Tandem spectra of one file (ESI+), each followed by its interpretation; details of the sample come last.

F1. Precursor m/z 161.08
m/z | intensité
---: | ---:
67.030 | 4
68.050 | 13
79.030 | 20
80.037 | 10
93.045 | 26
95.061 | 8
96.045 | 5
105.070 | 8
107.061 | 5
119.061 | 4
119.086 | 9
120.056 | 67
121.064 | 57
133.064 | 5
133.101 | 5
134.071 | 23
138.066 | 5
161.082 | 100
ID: By mass alone: 107.061 C6H7N2+, 96.045 C5H6NO+, 95.061 C5H7N2+, 93.045 C5H5N2+, 79.030 C4H3N2+, 68.050 C4H6N+, 67.030 C3H3N2+. RT 9.8 min.

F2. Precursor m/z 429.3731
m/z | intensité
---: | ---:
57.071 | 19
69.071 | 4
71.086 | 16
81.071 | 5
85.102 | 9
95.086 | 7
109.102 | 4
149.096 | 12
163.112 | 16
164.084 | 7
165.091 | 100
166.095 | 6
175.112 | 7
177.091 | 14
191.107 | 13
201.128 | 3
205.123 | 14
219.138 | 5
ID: By mass alone: 163.112 C11H15O+, 149.096 C10H13O+, 95.086 C7H11+, 85.102 C6H13+, 81.071 C6H9+. RT 9.8 min.

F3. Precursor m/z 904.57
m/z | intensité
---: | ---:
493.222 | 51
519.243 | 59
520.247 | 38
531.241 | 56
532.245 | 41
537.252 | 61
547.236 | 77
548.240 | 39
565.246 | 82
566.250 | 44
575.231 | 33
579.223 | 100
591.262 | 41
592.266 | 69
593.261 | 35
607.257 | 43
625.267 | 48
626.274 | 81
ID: Tentative composition C55H75N4O7+. Class: Tetrapyrroles and derivatives. The selected precursor is its M+1 isotope peak. Estimated probability 0.76. RT 9.9 min.

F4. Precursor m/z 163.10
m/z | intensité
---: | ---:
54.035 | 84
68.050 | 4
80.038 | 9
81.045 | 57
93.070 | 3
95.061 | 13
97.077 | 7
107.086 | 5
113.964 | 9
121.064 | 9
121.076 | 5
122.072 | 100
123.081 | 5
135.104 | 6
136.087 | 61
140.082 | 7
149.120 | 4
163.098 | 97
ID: By mass alone: 123.081 C8H11O+, 122.072 C6H8N3+, 107.086 C8H11+, 95.061 C5H7N2+, 81.045 C4H5N2+. RT 9.9 min.

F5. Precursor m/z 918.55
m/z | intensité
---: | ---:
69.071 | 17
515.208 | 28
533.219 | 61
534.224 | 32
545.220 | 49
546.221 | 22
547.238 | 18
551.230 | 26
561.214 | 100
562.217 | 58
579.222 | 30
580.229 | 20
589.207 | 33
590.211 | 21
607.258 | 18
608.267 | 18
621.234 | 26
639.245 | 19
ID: By mass alone: 69.071 C5H9+. RT 9.9 min.

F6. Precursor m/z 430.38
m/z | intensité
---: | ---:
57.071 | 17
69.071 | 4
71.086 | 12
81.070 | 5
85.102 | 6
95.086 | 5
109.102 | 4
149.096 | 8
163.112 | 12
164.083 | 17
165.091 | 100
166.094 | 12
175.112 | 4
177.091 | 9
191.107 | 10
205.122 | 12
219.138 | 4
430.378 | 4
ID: By mass alone: 163.112 C11H15O+, 149.096 C10H13O+, 85.102 C6H13+, 71.086 C5H11+. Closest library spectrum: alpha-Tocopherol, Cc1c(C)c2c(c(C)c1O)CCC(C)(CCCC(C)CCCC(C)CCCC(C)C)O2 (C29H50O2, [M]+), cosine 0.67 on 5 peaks; too weak to name it. RT 9.9 min.

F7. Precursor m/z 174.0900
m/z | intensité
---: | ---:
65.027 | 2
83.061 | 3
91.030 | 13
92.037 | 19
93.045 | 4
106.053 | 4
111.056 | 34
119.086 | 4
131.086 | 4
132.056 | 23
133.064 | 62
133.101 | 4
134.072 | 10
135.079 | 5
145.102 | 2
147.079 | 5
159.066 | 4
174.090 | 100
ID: By mass alone: 159.066 C8H7N4+, 132.056 C7H6N3+, 131.086 C10H11+, 119.086 C9H11+. RT 9.9 min.

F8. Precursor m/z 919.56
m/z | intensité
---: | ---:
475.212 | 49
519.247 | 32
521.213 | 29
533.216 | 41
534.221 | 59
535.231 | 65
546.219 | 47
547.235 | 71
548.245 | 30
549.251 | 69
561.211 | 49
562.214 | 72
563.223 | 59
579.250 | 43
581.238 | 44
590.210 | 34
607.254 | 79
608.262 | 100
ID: Unknown. RT 9.9 min.

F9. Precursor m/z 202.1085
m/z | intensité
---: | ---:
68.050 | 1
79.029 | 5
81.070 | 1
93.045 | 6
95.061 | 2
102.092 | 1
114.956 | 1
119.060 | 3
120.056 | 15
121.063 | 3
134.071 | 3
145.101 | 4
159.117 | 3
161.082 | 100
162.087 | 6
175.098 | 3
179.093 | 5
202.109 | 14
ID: By mass alone: 161.082 C8H9N4+, 120.056 C6H6N3+, 93.045 C5H5N2+. RT 9.9 min.

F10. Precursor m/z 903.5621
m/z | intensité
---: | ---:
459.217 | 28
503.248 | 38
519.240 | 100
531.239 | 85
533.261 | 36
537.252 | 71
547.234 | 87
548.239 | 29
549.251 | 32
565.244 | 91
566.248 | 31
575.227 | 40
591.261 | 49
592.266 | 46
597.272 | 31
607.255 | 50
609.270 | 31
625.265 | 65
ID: No confident match or formula. RT 9.9 min.

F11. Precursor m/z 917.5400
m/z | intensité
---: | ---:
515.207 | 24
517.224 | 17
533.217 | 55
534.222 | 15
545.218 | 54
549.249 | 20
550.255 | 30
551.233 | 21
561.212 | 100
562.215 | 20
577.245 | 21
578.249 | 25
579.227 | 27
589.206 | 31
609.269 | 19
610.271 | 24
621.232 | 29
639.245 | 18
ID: Unassigned. RT 9.9 min.

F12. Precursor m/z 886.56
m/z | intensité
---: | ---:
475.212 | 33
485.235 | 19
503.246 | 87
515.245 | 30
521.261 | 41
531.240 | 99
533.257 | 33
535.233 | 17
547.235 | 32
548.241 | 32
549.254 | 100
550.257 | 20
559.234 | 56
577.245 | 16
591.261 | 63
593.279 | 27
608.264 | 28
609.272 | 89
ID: Tentative composition C55H73N4O6+. The selected precursor is its M+1 isotope peak. Estimated probability 0.60. RT 9.9 min.

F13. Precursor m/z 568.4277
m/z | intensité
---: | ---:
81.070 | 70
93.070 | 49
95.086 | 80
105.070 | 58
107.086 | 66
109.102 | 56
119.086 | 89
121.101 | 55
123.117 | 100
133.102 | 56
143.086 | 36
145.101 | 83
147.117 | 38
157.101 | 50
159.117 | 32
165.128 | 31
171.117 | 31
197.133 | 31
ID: By mass alone: 171.117 C13H15+, 165.128 C11H17O+, 159.117 C12H15+, 157.101 C12H13+, 143.086 C11H11+, 123.117 C9H15+, 119.086 C9H11+, 109.102 C8H13+, 107.086 C8H11+, 105.070 C8H9+, 95.086 C7H11+, 93.070 C7H9+, 81.070 C6H9+. RT 9.9 min.

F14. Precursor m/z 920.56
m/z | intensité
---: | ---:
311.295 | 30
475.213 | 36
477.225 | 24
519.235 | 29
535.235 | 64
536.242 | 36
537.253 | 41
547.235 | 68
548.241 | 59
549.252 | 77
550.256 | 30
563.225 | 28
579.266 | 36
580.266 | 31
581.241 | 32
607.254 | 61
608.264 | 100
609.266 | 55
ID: Tentative composition C55H75N4O8+. The selected precursor is its M+1 isotope peak. Estimated probability 0.59. RT 9.9 min.

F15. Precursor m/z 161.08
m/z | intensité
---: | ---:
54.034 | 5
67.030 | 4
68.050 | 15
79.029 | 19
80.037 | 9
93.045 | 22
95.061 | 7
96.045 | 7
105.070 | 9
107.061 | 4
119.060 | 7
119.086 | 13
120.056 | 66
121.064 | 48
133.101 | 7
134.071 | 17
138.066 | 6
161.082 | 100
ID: By mass alone: 134.071 C7H8N3+, 107.061 C6H7N2+, 96.045 C5H6NO+, 95.061 C5H7N2+, 93.045 C5H5N2+, 79.029 C4H3N2+, 68.050 C4H6N+, 67.030 C3H3N2+, 54.034 C3H4N+. RT 9.9 min.

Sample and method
Sample origin: Euphorbiaceae
Acquired on: Q-Exactive Plus
Preparation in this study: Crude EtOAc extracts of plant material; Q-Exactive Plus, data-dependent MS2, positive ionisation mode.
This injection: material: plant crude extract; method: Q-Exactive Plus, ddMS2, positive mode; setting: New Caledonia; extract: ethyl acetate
Project: New Caledonian Euphorbiaceae part1
Tags: euphorbiaceae, new-caledonia
